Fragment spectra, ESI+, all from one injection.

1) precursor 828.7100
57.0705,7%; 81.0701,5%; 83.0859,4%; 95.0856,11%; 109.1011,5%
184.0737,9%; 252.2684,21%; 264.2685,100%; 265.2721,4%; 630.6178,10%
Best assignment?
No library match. No formula scored well. Fragments with one fitting formula: 95.0856 C7H11+, 57.0705 C4H9+. RT 7.6 min.

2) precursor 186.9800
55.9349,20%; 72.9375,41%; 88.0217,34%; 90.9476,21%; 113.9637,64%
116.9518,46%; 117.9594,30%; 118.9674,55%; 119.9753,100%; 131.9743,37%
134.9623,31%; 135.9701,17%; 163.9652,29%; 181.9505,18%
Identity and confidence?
Likely inorganic or metal-containing ion. RT 9.0 min.

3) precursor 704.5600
57.0340,10% = C3H5O+; 57.0704,23% = C4H9+; 71.0859,23% = C5H11+; 85.1013,17% = C6H13+; 86.0966,10% = C5H12N+
124.9999,5% = C2H6O4P+; 184.0734,100% = C5H15NO4P+; 185.0770,5%; 563.5404,16% = C37H71O3+
What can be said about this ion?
Tentative composition C39H79NO7P+. RT 7.7 min.

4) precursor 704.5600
57.0340,6% = C3H5O+; 57.0704,17% = C4H9+; 71.0859,16% = C5H11+; 85.1013,12% = C6H13+; 86.0966,10% = C5H12N+
103.0755,5% = C5H11O2+; 125.0000,5% = C2H6O4P+; 184.0735,100% = C5H15NO4P+; 185.0775,4%; 563.5397,10% = C37H71O3+
Which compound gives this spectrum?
Tentative composition C39H79NO7P+. RT 6.3 min.

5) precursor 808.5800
57.0704,9% = C4H9+; 59.0497,15% = C3H7O+; 67.0547,10% = C5H7+; 71.0860,9% = C5H11+; 81.0701,16% = C6H9+
86.0967,39% = C5H12N+; 87.0443,27% = C4H7O2+; 93.0701,9% = C7H9+; 95.0857,17% = C7H11+; 109.1014,11% = C8H13+
121.1016,9%; 146.9819,100% = C2H5NaO4P+; 184.0736,41%; 625.5145,13%
Annotation?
Tentative composition C44H84NNaO8P+. Class: Glycerophospholipids. A better scan would help confirm this. RT 7.0 min.

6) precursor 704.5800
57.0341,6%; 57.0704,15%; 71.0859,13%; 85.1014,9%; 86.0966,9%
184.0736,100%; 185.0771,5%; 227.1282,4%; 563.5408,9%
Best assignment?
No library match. Candidate ion formulas, none certain: C41H79NNaO6+, score 0.10. Fragments with one fitting formula: 86.0966 C5H12N+, 85.1014 C6H13+, 71.0859 C5H11+, 57.0704 C4H9+, 57.0341 C3H5O+. RT 5.7 min.

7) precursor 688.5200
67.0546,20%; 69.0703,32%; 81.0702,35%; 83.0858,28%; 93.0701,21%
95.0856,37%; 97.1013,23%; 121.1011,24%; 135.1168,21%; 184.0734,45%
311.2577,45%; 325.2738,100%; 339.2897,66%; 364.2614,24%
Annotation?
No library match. No formula scored well. Fragments with one fitting formula: 135.1168 C10H15+, 97.1013 C7H13+, 95.0856 C7H11+, 93.0701 C7H9+, 83.0858 C6H11+, 81.0702 C6H9+, 69.0703 C5H9+, 67.0546 C5H7+. RT 7.7 min.

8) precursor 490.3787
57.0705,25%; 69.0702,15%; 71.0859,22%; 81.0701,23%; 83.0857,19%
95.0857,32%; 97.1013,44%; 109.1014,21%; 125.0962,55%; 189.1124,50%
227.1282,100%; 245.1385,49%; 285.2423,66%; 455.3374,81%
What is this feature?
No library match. No formula scored well. Fragments with one fitting formula: 109.1014 C8H13+, 97.1013 C7H13+, 95.0857 C7H11+, 83.0857 C6H11+, 81.0701 C6H9+, 71.0859 C5H11+, 69.0702 C5H9+, 57.0705 C4H9+. RT 5.6 min.

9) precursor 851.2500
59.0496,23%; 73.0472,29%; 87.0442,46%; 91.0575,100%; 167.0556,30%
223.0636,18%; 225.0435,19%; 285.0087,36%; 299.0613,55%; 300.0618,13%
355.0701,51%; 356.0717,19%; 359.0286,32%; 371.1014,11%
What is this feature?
Likely siloxane background ion. RT 6.8 min.

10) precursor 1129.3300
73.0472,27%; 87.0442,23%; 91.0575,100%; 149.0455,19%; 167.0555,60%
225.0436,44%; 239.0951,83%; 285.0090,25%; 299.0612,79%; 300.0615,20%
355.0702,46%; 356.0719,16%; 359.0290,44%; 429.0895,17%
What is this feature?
Likely siloxane background ion. RT 7.6 min.

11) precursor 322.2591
57.0704,81% = C4H9+; 71.0859,79% = C5H11+; 81.0701,92% = C6H9+; 83.0858,56% = C6H11+; 85.1014,56% = C6H13+
93.0700,54% = C7H9+; 95.0856,100% = C7H11+; 97.1014,53% = C7H13+; 103.0391,73% = C4H7O3+; 103.0755,94% = C5H11O2+
107.0855,55% = C8H11+; 109.1013,64% = C8H13+; 121.1012,56%; 305.2464,92%
Annotation?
Likely formula C16H32O5 ([M+NH4]+, ion C16H36NO5+). A better scan would help confirm this. RT 5.2 min.

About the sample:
Organism or sample type: Homo sapiens
Instrument: Q Exactive
This injection: material: nasal cavity; clinical group: healthy; method: C18 positive ESI, Q Exactive; extract: ethanol-water (9:1)
Project: Amerindians UrbanizationGradient
